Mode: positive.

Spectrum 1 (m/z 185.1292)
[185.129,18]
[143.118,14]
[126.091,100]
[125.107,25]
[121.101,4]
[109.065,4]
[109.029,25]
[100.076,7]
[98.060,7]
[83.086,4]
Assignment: Ion C9H17N2O2+, likely [M+H]+ of C9H16N2O2; structure open. Estimated probability 0.80. Retention time: 58 s.
Structure candidates for C9H16N2O2 [M+H]+, most likely first: N-[3-(2-oxopyrrolidin-1-yl)propyl]acetamide, CC(=O)NCCCN1CCCC1=O 0.35; none of these 0.65
Assigned peaks: 185.129 C9H17N2O2+ precursor; 143.118 C7H15N2O+ loss of C2H2O; 126.091 C7H12NO+ loss of C2H5NO; 125.107 C7H13N2+ loss of C2H4O2; 109.065 C7H9O+ loss of C2H8N2O; 100.076 C5H10NO+ loss of C4H7NO; 98.060 C5H8NO+ loss of C4H9NO; 83.086 C6H11+

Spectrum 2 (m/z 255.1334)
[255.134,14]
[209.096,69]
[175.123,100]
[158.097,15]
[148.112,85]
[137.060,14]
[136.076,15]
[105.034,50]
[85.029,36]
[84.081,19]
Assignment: Ion C12H19N2O4+, likely [M+H]+ of C12H18N2O4; structure open. Estimated probability 0.85. Retention time: 58 s.
Structure candidates for C12H18N2O4 [M+H]+, most likely first: pyrraline, NC(CCCCn1c(C=O)ccc1CO)C(=O)O 0.24; none of these 0.76
Assigned peaks: 255.134 C12H19N2O4+ precursor; 175.123 C11H15N2+ loss of CH4O4; 158.097 C11H12N+ loss of CH7NO4; 148.112 C10H14N+; 137.060 C8H9O2+; 136.076 C8H10NO+; 105.034 C7H5O+; 85.029 C4H5O2+; 84.081 C5H10N+

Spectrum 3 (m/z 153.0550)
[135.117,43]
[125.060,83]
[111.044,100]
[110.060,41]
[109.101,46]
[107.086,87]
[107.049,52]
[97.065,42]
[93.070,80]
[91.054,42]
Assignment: Ion formula C8H9O3+; adduct and structure open. A better scan would help confirm this. Estimated probability 0.98. Retention time: 59 s.
Assigned peaks: 125.060 C7H9O2+ loss of CO; 111.044 C6H7O2+ loss of C2H2O; 107.049 C7H7O+ loss of CH2O2; 97.065 C6H9O+ loss of C2O2; 91.054 C7H7+ loss of CH2O3

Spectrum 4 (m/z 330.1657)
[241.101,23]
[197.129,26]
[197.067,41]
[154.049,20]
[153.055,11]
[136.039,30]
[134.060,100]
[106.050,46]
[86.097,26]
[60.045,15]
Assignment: Best ion formula, uncertain: C14H24N3O6+. Estimated probability 0.55. Retention time: 59 s.
Assigned peaks: 197.129 C10H17N2O2+; 154.049 C7H8NO3+; 153.055 C8H9O3+; 136.039 C7H6NO2+; 134.060 C8H8NO+; 106.050 C3H8NO3+; 86.097 C5H12N+; 60.045 C2H6NO+

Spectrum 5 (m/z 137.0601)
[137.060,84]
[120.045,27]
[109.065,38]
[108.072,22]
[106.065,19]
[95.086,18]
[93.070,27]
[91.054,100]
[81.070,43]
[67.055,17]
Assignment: Neutral losses: CO to 109.065, CO2 to 93.070, CH2O2 to 91.054. Candidate ion formulas, none certain: C8H9O2+ 0.88. If right, neutral C8H8O2, [M+H]+. If C8H9O2+: main product ions: 109.065 C7H9O+, 93.070 C7H9+, 91.054 C7H7+, 81.070 C6H9+, 67.055 C5H7+. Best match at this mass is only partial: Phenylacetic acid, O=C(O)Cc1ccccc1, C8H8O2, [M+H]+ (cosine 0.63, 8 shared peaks). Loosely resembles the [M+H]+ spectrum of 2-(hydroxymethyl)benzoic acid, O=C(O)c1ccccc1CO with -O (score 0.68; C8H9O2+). Retention time: 59 s.

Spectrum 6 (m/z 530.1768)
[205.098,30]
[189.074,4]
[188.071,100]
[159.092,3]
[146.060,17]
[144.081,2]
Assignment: Candidate ion formulas, none certain: C25H28N3O10+ 0.11. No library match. Retention time: 60 s.

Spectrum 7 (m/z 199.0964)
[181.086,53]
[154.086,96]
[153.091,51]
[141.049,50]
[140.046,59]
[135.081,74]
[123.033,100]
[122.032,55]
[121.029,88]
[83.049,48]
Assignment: Best ion formula, uncertain: C10H15O4+. Estimated probability 0.55. Retention time: 60 s.
Assigned peaks: 181.086 C10H13O3+ loss of H2O; 153.091 C9H13O2+ loss of CH2O2; 140.046 C7H8O3+•; 135.081 C9H11O+ loss of CH2O2 + H2O; 121.029 C7H5O2+ loss of C3H10O2; 83.049 C5H7O+

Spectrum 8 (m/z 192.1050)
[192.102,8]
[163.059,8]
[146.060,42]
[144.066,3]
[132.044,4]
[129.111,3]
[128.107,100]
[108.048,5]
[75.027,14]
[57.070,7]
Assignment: Ion C8H18NO2S+, likely [M+H]+ of C8H17NO2S; structure open. Estimated probability 0.71. Retention time: 61 s.
Assigned peaks: 128.107 C7H14NO+ loss of CH4OS; 108.048 C3H10NOS+ loss of C5H8O; 75.027 C3H7S+; 57.070 C4H9+

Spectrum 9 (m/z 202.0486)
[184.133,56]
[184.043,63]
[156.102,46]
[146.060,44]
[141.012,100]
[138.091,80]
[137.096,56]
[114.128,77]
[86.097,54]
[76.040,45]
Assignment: Fragments with one fitting formula: 76.040 C2H6NO2+. No confident formula. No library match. Retention time: 61 s.

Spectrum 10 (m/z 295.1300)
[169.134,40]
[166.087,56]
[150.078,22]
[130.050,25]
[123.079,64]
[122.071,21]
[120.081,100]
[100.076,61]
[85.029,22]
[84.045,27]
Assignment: [M+H]+ of C14H18N2O5, probably Glutamylphenylalanine, NC(CCC(=O)NC(Cc1ccccc1)C(=O)O)C(=O)O. Likely class: Carboxylic acids and derivatives. Estimated probability 0.90. Retention time: 61 s.
Structure candidates for C14H18N2O5 [M+H]+, most likely first: Glutamylphenylalanine, NC(CCC(=O)NC(Cc1ccccc1)C(=O)O)C(=O)O 0.90; none of these 0.10
Assigned peaks: 166.087 C9H12NO2+; 130.050 C5H8NO3+; 120.081 C8H10N+ phenylalanine immonium; 100.076 C5H10NO+; 85.029 C4H5O2+; 84.045 C4H6NO+

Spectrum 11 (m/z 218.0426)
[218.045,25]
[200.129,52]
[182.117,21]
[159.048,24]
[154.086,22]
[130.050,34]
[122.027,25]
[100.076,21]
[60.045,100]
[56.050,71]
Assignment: Best ion formula, uncertain: C9H9NNaO4+. This ion alone may not settle the call. Retention time: 63 s.

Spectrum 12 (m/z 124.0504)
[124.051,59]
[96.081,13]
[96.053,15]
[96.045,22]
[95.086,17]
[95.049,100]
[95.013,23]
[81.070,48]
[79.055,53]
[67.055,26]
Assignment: Best ion formula, uncertain: C5H6N3O+. May be an in-source fragment. Retention time: 63 s.

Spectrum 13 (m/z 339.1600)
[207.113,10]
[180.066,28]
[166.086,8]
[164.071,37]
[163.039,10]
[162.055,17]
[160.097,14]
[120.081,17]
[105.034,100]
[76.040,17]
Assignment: Fragments with one fitting formula: 160.097 C7H14NO3+, 120.081 C8H10N+, 76.040 C2H6NO2+. No confident formula. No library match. Retention time: 64 s.

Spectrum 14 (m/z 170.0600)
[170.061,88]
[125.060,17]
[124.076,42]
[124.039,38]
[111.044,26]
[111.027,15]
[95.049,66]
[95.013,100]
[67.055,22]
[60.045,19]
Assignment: Best ion formula, uncertain: C11H8NO+. Retention time: 65 s.

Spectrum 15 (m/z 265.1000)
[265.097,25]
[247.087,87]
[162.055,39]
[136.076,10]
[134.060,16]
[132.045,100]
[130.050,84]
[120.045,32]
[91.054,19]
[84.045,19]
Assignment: Best ion formula, uncertain: C16H13N2O2+. Estimated probability 0.62. Retention time: 66 s.
Assigned peaks: 265.097 C16H13N2O2+ precursor; 247.087 C16H11N2O+ loss of H2O; 162.055 C9H8NO2+; 134.060 C8H8NO+; 132.045 C8H6NO+; 120.045 C7H6NO+; 91.054 C7H7+; 84.045 C4H6NO+

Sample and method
Sample origin: Homo sapiens
MS platform: Q Exactive
Study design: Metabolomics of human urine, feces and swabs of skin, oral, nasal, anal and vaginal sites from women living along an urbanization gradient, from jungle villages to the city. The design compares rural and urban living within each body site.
Material: urine
Extract: methanol
Method: C18 positive ESI, Q Exactive
Clinical group: healthy
Project: Amerindians UrbanizationGradient
MassIVE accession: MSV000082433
